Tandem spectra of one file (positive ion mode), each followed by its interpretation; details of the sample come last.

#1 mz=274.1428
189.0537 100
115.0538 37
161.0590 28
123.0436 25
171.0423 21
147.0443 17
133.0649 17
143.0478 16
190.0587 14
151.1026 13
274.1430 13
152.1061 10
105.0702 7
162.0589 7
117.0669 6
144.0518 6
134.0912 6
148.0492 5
Tentatively O=C(C=CC=Cc1ccc(O)c(O)c1)N1CCCCC1 (C16H19NO3, [M+H]+). tR 5.7 min.
Candidates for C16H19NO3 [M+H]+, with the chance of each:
O=C(C=CC=Cc1ccc(O)c(O)c1)N1CCCCC1 (0.64)
O=C(C=CC=Cc1cccc(O)c1O)N1CCCCC1 (in silico) (0.03)
none of these (0.33)
Peak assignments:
274.1430: C16H20NO3+ (precursor)
189.0537: C11H9O3+ loss of C5H11N
171.0423: C11H7O2+
161.0590: C10H9O2+
152.1061: C9H14NO+
143.0478: C10H7O+
133.0649: C9H9O+
123.0436: C7H7O2+
115.0538: C9H7+
105.0702: C8H9+

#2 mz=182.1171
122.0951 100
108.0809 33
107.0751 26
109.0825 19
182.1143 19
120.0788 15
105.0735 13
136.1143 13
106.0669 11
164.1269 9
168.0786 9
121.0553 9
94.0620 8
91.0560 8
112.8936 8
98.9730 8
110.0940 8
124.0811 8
C10H16NO2+; most likely C10H15NO2 as [M+H]+. No structure assigned. tR 5.7 min.
Peak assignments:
122.0951: C8H12N+ loss of C2H4O2
120.0788: C8H10N+ loss of C2H6O2
108.0809: C7H10N+ loss of C3H6O2

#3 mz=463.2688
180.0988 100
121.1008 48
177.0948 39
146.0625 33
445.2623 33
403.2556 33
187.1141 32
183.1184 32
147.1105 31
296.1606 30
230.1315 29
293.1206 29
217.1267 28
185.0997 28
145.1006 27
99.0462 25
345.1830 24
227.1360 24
Best ion formula, uncertain: C26H39O7+. This scan alone may not settle the call. tR 5.8 min.

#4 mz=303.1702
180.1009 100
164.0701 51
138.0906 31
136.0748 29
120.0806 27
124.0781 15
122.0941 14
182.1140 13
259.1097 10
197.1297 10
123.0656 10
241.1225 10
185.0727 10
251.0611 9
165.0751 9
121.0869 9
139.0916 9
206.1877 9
Small ions: 120.0806 C8H10N+. tR 5.8 min.

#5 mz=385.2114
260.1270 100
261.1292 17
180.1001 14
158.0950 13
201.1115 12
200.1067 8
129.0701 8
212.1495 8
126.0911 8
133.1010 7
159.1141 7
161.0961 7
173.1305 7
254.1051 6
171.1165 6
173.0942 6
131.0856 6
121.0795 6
Best ion formula, uncertain: C22H29N2O4+. This scan alone may not settle the call. tR 5.8 min.
Peak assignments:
260.1270: C15H18NO3+
201.1115: C10H17O4+
200.1067: C13H14NO+
180.1001: C10H14NO2+
173.1305: C13H17+
173.0942: C12H13O+
171.1165: C13H15+
161.0961: C11H13O+
158.0950: C11H12N+
133.1010: C10H13+
131.0856: C10H11+
129.0701: C10H9+
126.0911: C7H12NO+

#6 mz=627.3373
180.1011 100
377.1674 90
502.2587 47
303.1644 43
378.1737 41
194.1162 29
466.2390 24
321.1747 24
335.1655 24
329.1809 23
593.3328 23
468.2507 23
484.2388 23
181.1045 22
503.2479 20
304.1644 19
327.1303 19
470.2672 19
C33H47N4O8+; most likely C33H46N4O8 as [M+H]+. No structure assigned. Likely class: Tetrapyrroles and derivatives. This scan alone may not settle the call. tR 5.8 min.
Peak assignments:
502.2587: C31H36NO5+
484.2388: C26H34N3O6+
470.2672: C31H36NO3+
468.2507: C31H34NO3+
466.2390: C24H36NO8+
377.1674: C19H25N2O6+
329.1809: C14H25N4O5+
327.1303: C18H19N2O4+
321.1747: C12H25N4O6+
304.1644: C16H22N3O3+
303.1644: C12H23N4O5+
194.1162: C11H16NO2+
180.1011: C10H14NO2+

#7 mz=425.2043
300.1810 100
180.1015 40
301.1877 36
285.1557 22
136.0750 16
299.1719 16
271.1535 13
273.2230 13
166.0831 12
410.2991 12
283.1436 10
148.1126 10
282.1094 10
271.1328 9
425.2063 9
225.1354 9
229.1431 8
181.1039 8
Best ion formula, uncertain: C24H29N2O5+. tR 5.8 min.
Peak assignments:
425.2063: C24H29N2O5+ (precursor)
301.1877: C18H25N2O2+
300.1810: C18H24N2O2+•
299.1719: C18H23N2O2+
283.1436: C17H19N2O2+
282.1094: C17H16NO3+
271.1535: C14H23O5+
271.1328: C17H19O3+
229.1431: C12H21O4+
225.1354: C15H17N2+
180.1015: C10H14NO2+
136.0750: C8H10NO+

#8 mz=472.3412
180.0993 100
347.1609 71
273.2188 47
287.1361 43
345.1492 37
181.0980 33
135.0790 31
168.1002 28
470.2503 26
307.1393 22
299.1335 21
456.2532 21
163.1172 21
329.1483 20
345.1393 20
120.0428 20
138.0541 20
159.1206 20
Best ion formula, uncertain: C29H46NO4+. This scan alone may not settle the call. Much of the strong signal is not assigned to this ion. tR 5.9 min.

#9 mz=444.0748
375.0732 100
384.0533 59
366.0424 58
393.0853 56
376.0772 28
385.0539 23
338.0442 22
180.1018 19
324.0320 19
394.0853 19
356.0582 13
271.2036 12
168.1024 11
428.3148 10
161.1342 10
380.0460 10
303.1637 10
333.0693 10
Losses from the precursor: C2H4O2 to 384.0533. tR 5.9 min.

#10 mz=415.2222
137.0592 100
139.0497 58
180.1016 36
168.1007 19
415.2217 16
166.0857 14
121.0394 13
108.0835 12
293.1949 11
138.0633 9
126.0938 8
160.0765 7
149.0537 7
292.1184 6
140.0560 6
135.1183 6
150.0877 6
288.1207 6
Best ion formula, uncertain: C23H31N2O5+. This scan alone may not settle the call. tR 5.9 min.
Peak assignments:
415.2217: C23H31N2O5+ (precursor)
293.1949: C17H27NO3+•
288.1207: C16H18NO4+
180.1016: C10H14NO2+
168.1007: C9H14NO2+
166.0857: C9H12NO2+
149.0537: C4H9N2O4+
139.0497: C6H7N2O2+
137.0592: C8H9O2+
121.0394: C6H5N2O+

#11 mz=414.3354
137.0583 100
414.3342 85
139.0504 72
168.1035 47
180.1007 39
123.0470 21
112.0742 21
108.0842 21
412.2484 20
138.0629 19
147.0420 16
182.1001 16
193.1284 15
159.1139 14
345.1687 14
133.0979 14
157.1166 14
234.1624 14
Best ion formula, uncertain: C27H44NO2+. This scan alone may not settle the call. Much of the strong signal is not assigned to this ion. tR 5.9 min.

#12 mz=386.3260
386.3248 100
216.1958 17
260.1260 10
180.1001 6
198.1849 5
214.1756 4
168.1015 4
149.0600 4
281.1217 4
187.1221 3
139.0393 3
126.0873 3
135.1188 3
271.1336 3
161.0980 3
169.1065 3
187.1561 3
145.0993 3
Best ion formula, uncertain: C22H44NO4+. This scan alone may not settle the call. tR 5.9 min.

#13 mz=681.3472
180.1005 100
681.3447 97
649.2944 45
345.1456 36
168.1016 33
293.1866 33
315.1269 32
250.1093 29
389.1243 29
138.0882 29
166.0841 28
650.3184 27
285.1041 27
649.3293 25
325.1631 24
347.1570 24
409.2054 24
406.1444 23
Unknown. tR 5.9 min.

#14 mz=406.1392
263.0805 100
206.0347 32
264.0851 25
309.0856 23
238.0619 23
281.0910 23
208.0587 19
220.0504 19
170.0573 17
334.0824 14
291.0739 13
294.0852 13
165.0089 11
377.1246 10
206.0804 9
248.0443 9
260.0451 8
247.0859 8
Tentative formulas, best first: C19H24N3O5S+ (score 0.18, explains 100%). tR 6.0 min.

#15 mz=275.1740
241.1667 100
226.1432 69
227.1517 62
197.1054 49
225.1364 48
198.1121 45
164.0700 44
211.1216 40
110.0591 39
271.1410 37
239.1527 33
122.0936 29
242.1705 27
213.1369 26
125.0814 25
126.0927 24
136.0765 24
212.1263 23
Likely calcium adduct ion: CaC13H28N2Na+. tR 6.0 min.

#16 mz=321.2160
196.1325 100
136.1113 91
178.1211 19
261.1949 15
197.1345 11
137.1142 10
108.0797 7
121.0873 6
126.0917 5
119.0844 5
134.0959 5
Best ion formula, uncertain: C18H29N2O3+. tR 6.1 min.
Peak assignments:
261.1949: C16H25N2O+ loss of C2H4O2
196.1325: C11H18NO2+
178.1211: C11H16NO+
136.1113: C9H14N+
134.0959: C9H12N+
119.0844: C9H11+
108.0797: C7H10N+

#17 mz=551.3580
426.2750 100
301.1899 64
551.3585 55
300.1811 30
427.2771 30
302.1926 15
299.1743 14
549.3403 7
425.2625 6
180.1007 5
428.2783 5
Best ion formula, uncertain: C32H47N4O4+. tR 6.2 min.
Peak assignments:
551.3585: C32H47N4O4+ (precursor)
301.1899: C18H25N2O2+
300.1811: C18H24N2O2+•
299.1743: C18H23N2O2+
180.1007: C10H14NO2+

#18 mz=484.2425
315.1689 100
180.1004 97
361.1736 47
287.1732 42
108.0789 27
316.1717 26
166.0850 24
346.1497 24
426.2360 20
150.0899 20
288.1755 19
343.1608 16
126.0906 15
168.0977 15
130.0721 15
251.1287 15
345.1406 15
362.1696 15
Best ion formula, uncertain: C26H34N3O6+. This scan alone may not settle the call. tR 6.2 min.
Peak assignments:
426.2360: C24H32N3O4+ loss of C2H2O2
362.1696: C18H24N3O5+
361.1736: C19H25N2O5+
346.1497: C18H22N2O5+•
345.1406: C18H21N2O5+
343.1608: C19H23N2O4+
315.1689: C18H23N2O3+
287.1732: C17H23N2O2+
251.1287: C17H17NO+•
180.1004: C10H14NO2+
168.0977: C4H14N3O4+
166.0850: C9H12NO2+
150.0899: C9H12NO+
126.0906: C7H12NO+
108.0789: C7H10N+

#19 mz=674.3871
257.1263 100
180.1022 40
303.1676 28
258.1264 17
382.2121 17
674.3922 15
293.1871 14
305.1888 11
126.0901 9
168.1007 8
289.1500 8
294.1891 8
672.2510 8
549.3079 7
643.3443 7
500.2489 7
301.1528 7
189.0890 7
Best ion formula, uncertain: C38H52N5O6+. This scan alone may not settle the call. tR 6.2 min.
Peak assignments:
674.3922: C38H52N5O6+ (precursor)
643.3443: C37H47N4O6+ loss of CH5N
549.3079: C36H41N2O3+
305.1888: C22H25O+
303.1676: C17H23N2O3+
301.1528: C17H21N2O3+
293.1871: C21H25O+
258.1264: C19H16N+
257.1263: C15H17N2O2+
189.0890: C12H13O2+
168.1007: C9H14NO2+
126.0901: C7H12NO+

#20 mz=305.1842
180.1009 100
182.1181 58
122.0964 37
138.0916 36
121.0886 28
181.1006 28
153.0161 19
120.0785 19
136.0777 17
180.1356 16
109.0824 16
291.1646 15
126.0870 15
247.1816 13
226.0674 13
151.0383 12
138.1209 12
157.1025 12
Best ion formula, uncertain: C17H25N2O3+. tR 6.2 min.

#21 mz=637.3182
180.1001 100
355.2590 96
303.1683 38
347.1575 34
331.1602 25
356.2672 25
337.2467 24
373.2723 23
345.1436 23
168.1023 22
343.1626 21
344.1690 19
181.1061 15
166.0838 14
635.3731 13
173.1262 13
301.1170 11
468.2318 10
No annotation. tR 6.2 min.

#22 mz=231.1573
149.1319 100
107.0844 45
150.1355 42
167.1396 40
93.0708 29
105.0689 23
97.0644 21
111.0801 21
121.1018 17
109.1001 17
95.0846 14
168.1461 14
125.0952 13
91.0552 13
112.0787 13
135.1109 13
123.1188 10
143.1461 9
Best ion formula, uncertain: C12H23O4+. The call may need more than this one scan. tR 6.3 min.
Candidates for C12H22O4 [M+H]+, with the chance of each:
Dodecanedioic acid, O=C(O)CCCCCCCCCCC(=O)O (0.10)
none of these (0.90)
Peak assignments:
149.1319: C11H17+ loss of CH6O4
125.0952: C8H13O+
111.0801: C7H11O+
109.1001: C8H13+
107.0844: C8H11+
105.0689: C8H9+
97.0644: C6H9O+
95.0846: C7H11+

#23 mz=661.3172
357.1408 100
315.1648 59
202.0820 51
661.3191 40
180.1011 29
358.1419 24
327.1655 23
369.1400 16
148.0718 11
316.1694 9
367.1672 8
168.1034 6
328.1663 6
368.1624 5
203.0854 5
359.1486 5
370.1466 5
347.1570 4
C34H46N4NaO8+; most likely C34H46N4O8 as [M+Na]+. No structure assigned. Likely class: Tetrapyrroles and derivatives. tR 6.4 min.
Peak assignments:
661.3191: C34H46N4NaO8+ (precursor)
368.1624: C25H22NO2+
367.1672: C26H23O2+
180.1011: C10H14NO2+

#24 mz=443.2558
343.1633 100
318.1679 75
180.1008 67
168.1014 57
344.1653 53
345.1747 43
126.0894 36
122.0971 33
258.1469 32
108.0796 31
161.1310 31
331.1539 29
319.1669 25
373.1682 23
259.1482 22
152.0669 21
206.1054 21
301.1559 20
Small ions: 161.1310 C12H17+, 108.0796 C7H10N+. tR 6.4 min.

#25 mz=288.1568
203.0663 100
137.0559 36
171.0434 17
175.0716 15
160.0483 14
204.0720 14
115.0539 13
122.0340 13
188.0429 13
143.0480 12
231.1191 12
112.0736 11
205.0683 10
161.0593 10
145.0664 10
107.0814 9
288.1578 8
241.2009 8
Best ion formula, uncertain: C17H22NO3+. Much of the strong signal is not assigned to this ion. tR 6.4 min.

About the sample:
Organism or sample type: Homo sapiens
Mass spectrometer: maXis
Study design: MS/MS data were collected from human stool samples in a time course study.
Material: stool
Method: maXis instrument, MS/MS
Project: Human Stool Study from Human Stool
Tags: Human, Time Course, Stool
Repository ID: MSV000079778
